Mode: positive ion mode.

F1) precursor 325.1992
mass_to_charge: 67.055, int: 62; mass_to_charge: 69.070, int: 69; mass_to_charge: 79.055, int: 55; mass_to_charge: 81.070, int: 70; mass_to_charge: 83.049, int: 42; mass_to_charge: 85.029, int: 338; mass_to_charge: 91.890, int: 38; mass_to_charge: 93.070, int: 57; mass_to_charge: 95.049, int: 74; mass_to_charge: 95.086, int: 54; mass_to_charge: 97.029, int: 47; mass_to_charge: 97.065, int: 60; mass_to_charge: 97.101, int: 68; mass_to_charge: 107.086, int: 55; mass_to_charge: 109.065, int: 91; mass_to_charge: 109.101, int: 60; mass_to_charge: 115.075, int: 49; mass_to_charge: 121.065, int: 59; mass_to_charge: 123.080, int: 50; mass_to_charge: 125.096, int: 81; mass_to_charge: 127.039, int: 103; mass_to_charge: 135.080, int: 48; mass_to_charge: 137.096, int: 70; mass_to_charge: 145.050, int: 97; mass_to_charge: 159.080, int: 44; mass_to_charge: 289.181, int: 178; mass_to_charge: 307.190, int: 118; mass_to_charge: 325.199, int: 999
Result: Precursor loses H2O to 307.190. Fragments with one fitting formula: 137.096 C9H13O+, 127.039 C6H7O3+, 125.096 C8H13O+, 123.080 C8H11O+, 121.065 C8H9O+, 115.075 C6H11O2+, 109.101 C8H13+, 109.065 C7H9O+, 107.086 C8H11+, 97.101 C7H13+, 97.065 C6H9O+, 97.029 C5H5O2+, 95.086 C7H11+, 95.049 C6H7O+, 93.070 C7H9+, 85.029 C4H5O2+, 83.049 C5H7O+, 81.070 C6H9+, 79.055 C6H7+, 69.070 C5H9+, 67.055 C5H7+. It comes off at 7.5 min.

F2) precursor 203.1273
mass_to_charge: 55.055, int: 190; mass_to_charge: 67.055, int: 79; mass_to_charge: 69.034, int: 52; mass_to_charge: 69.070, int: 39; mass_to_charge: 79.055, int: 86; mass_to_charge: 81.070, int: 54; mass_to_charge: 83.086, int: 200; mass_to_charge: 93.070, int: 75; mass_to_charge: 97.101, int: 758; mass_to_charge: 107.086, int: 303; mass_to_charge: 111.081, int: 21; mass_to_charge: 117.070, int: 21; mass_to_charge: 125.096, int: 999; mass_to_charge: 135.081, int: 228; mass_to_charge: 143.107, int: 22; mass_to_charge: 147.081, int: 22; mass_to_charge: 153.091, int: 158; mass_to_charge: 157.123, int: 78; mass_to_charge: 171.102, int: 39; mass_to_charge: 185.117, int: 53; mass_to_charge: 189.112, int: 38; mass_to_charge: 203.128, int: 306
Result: [M+H]+ of C10H18O4; best candidate, uncertain: COC(=O)CCCCCCCC(=O)O. Confidence 0.66. It comes off at 7.5 min.
Possible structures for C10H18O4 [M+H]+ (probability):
COC(=O)CCCCCCCC(=O)O (0.66)
Sebacic acid, O=C(O)CCCCCCCCC(=O)O (0.09)
something else (0.25)
Fragment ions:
m/z 203.128 precursor
m/z 185.117 C10H17O3+
m/z 157.123 C9H17O2+
m/z 153.091 C9H13O2+
m/z 135.081 C9H11O+
m/z 125.096 C8H13O+
m/z 107.086 C8H11+
m/z 97.101 C7H13+
m/z 93.070 C7H9+
m/z 83.086 C6H11+
m/z 81.070 C6H9+
m/z 79.055 C6H7+
m/z 69.034 C4H5O+
m/z 67.055 C5H7+
m/z 55.055 C4H7+

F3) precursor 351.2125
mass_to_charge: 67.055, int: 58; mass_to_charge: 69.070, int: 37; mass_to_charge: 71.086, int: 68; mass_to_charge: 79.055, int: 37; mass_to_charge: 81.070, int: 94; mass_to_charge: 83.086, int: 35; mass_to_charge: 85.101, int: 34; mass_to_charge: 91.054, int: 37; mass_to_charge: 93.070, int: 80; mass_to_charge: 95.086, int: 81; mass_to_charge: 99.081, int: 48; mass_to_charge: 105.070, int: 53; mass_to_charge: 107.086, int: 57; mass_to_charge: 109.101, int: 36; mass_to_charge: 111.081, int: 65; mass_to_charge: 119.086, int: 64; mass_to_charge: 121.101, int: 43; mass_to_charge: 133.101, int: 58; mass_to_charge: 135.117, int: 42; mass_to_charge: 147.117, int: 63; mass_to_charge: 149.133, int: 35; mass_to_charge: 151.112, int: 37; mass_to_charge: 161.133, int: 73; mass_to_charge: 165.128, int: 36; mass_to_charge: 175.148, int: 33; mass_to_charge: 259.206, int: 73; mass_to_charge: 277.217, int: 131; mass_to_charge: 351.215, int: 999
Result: Fragments with one fitting formula: 161.133 C12H17+, 151.112 C10H15O+, 149.133 C11H17+, 147.117 C11H15+, 135.117 C10H15+, 119.086 C9H11+, 111.081 C7H11O+, 109.101 C8H13+, 107.086 C8H11+, 105.070 C8H9+, 99.081 C6H11O+, 95.086 C7H11+, 93.070 C7H9+, 91.054 C7H7+, 85.101 C6H13+, 83.086 C6H11+, 81.070 C6H9+, 79.055 C6H7+, 71.086 C5H11+, 69.070 C5H9+, 67.055 C5H7+. Often a marker: 91.054 (benzyl or tropylium); isomers are possible. It comes off at 7.7 min.

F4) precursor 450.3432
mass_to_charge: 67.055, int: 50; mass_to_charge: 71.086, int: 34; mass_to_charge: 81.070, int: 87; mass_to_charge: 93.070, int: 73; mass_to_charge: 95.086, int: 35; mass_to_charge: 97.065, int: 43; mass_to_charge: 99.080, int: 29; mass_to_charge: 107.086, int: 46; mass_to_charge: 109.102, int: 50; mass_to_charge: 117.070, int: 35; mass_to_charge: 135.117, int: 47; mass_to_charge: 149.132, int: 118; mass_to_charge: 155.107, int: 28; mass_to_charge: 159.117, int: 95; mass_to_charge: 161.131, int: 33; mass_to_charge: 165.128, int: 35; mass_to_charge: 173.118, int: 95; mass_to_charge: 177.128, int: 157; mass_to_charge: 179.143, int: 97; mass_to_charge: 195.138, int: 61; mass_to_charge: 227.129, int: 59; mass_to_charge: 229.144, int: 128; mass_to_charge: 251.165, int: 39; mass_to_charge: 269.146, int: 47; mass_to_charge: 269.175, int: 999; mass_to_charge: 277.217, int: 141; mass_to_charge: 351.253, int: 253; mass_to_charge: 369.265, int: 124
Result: Ranked ion formulas (unconfirmed): C23H48NO7+, score 0.40. Fragments with one fitting formula: 173.118 C9H17O3+, 159.117 C12H15+, 149.132 C11H17+, 93.070 C7H9+, 81.070 C6H9+. It comes off at 7.7 min.

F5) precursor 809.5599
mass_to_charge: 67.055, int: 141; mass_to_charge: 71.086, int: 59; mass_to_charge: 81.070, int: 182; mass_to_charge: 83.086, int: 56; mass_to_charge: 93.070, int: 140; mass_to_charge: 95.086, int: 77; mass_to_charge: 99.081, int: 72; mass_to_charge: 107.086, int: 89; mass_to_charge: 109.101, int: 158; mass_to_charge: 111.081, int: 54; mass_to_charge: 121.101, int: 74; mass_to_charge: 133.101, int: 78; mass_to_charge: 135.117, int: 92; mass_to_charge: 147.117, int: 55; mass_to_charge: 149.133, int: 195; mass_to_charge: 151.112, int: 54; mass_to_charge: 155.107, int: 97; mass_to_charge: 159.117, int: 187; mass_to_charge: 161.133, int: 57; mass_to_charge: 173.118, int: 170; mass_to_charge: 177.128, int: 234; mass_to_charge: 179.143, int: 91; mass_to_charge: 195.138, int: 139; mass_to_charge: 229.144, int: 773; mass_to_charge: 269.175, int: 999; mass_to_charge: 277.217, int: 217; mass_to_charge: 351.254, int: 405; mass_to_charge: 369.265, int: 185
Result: Fragments with one fitting formula: 173.118 C9H17O3+, 161.133 C12H17+, 159.117 C12H15+, 155.107 C9H15O2+, 151.112 C10H15O+, 149.133 C11H17+, 147.117 C11H15+, 135.117 C10H15+, 111.081 C7H11O+, 109.101 C8H13+, 107.086 C8H11+, 99.081 C6H11O+, 95.086 C7H11+, 93.070 C7H9+, 83.086 C6H11+, 81.070 C6H9+, 71.086 C5H11+, 67.055 C5H7+. It comes off at 7.7 min.

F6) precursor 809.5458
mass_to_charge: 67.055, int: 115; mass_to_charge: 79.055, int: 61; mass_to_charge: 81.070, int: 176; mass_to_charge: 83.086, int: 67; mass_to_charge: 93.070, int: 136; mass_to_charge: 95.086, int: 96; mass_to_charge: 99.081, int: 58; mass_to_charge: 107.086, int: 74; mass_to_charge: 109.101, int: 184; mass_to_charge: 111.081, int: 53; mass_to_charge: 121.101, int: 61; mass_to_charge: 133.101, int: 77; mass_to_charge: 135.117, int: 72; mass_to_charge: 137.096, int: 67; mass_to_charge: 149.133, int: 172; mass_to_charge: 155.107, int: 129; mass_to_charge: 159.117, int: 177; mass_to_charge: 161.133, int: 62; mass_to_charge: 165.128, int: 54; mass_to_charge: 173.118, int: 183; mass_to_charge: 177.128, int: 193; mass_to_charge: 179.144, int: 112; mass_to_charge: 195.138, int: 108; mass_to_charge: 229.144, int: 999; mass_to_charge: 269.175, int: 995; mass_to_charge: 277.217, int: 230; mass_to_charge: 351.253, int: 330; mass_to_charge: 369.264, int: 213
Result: Fragments with one fitting formula: 173.118 C9H17O3+, 165.128 C11H17O+, 161.133 C12H17+, 159.117 C12H15+, 155.107 C9H15O2+, 149.133 C11H17+, 137.096 C9H13O+, 135.117 C10H15+, 111.081 C7H11O+, 109.101 C8H13+, 107.086 C8H11+, 99.081 C6H11O+, 95.086 C7H11+, 93.070 C7H9+, 83.086 C6H11+, 81.070 C6H9+, 79.055 C6H7+, 67.055 C5H7+. It comes off at 7.7 min.

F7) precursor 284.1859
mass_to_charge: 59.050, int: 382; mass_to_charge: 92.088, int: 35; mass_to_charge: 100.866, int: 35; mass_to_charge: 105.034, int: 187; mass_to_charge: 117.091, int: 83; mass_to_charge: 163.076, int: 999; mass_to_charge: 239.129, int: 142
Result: Ion formula probably C15H26NO4+. Some main peaks are unassigned, so the spectrum may be mixed. It comes off at 7.9 min.

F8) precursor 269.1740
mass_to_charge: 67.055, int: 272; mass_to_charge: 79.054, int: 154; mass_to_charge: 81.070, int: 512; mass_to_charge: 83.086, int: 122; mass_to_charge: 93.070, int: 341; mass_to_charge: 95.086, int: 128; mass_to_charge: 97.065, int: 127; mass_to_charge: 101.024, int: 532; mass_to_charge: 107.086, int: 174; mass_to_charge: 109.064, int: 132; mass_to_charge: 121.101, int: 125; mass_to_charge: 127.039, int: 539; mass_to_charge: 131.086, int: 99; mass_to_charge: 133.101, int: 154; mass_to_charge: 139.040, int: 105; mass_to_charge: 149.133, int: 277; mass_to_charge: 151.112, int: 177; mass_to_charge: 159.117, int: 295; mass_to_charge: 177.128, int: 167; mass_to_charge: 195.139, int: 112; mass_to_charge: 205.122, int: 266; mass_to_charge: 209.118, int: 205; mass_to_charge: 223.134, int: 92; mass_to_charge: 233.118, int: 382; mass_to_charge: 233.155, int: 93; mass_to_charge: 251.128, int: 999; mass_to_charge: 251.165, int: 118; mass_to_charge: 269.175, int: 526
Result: Ion formula C15H25O4+; adduct and structure open. Confidence 0.99. It comes off at 7.9 min.
Fragment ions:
m/z 269.175 precursor
m/z 251.165 C15H23O3+
m/z 223.134 C13H19O3+
m/z 209.118 C12H17O3+
m/z 205.122 C13H17O2+
m/z 195.139 C12H19O2+
m/z 177.128 C12H17O+
m/z 159.117 C12H15+
m/z 151.112 C10H15O+
m/z 149.133 C11H17+
m/z 139.040 C7H7O3+
m/z 131.086 C10H11+
m/z 127.039 C6H7O3+
m/z 109.064 C7H9O+
m/z 107.086 C8H11+
m/z 101.024 C4H5O3+
m/z 97.065 C6H9O+
m/z 95.086 C7H11+
m/z 93.070 C7H9+
m/z 83.086 C6H11+
m/z 81.070 C6H9+
m/z 79.054 C6H7+
m/z 67.055 C5H7+

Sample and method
MS platform: Q Exactive
Run details: extract: methanol-water 4:1; method: reverse phase C18, positive ESI, Q Exactive; material: Tomato
Title: Burger ingredients common human diet
